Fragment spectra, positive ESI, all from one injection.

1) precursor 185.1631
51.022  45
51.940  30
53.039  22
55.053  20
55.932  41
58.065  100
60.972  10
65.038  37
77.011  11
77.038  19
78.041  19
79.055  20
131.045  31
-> By mass alone: 58.065 C3H8N+, 55.053 C4H7+. RT = 29 s

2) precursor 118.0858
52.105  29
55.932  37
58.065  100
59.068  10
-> Tentative composition C5H12NO2+. RT = 11 s.
Fragment ions: m/z 58.065 C3H8N+ loss of C2H4O2

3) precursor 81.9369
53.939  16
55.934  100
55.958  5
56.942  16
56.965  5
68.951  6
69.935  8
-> Reads as inorganic or metal-containing ion. RT = 28 s

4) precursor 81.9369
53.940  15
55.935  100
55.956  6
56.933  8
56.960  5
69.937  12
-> Reads as inorganic or metal-containing ion. RT = 55 s

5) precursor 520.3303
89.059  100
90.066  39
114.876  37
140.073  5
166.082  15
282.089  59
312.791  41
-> [M+NH4]+ of C22H46O12, probably undecaethylene glycol, OCCOCCOCCOCCOCCOCCOCCOCCOCCOCCOCCO. RT = 65 s.
Possible structures for C22H46O12 [M+NH4]+ (probability): undecaethylene glycol, OCCOCCOCCOCCOCCOCCOCCOCCOCCOCCOCCO 0.82 | other 0.18
Fragment ions: m/z 89.059 C4H9O2+ from *CCOCCO

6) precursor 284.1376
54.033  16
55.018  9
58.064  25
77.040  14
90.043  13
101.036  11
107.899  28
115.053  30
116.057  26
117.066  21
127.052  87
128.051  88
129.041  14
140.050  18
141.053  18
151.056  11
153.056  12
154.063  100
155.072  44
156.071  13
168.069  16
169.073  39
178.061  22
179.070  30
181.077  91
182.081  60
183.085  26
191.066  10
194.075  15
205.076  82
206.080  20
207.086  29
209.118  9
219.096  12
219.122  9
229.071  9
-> Ion C16H18N3O2+, likely [M+H]+ of C16H17N3O2; structure open. Likely class: Harmala alkaloids. RT = 62 s.
Fragment ions: m/z 54.033 C3H4N+ | m/z 55.018 C3H3O+ | m/z 58.064 C3H8N+ | m/z 77.040 C6H5+ | m/z 115.053 C9H7+ | m/z 117.066 C4H9N2O2+ | m/z 127.052 C10H7+ | m/z 140.050 C10H6N+ | m/z 178.061 C8H8N3O2+ | m/z 181.077 C12H9N2+ | m/z 205.076 C14H9N2+ loss of C2H9NO2

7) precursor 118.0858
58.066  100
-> Ion formula C5H12NO2+; adduct and structure open. A better scan would help confirm this. RT = 57 s.
Fragment ions: m/z 58.066 C3H8N+ loss of C2H4O2

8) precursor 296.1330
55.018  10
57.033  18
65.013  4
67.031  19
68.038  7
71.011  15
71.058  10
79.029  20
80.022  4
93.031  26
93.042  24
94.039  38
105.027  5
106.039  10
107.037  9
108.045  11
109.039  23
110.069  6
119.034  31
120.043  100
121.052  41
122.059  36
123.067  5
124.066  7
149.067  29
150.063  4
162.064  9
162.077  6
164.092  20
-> [M+H]+ of C12H17N5O4, probably N6,N6-Dimethyladenosine, CN(C)c1ncnc2c1ncn2C1OC(CO)C(O)C1O. RT = 42 s.
Possible structures for C12H17N5O4 [M+H]+ (probability): N6,N6-Dimethyladenosine, CN(C)c1ncnc2c1ncn2C1OC(CO)C(O)C1O 0.74 | other 0.26
Fragment ions: m/z 55.018 C3H3O+ | m/z 57.033 C3H5O+ | m/z 65.013 C3HN2+ | m/z 79.029 C4H3N2+ | m/z 80.022 C3H2N3+ | m/z 94.039 C4H4N3+ | m/z 106.039 C5H4N3+ | m/z 108.045 C6H6NO+ | m/z 109.039 C5H5N2O+ | m/z 120.043 C7H6NO+ | m/z 122.059 C7H8NO+ | m/z 162.064 C8H8N3O+ | m/z 162.077 C7H8N5+ from *n1cnc2c(N(C)C)ncnc21 | m/z 164.092 C7H10N5+ from *n1cnc2c(N(C)C)ncnc21

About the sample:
Organism: Antarctic bacteria
Mass spectrometer: Agilent QTOF
Preparation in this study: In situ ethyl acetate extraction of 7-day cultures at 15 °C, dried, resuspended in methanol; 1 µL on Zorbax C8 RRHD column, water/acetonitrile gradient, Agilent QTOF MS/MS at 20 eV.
Treatment: lipopolysaccharide (LPS)
Medium: ISP4
Study: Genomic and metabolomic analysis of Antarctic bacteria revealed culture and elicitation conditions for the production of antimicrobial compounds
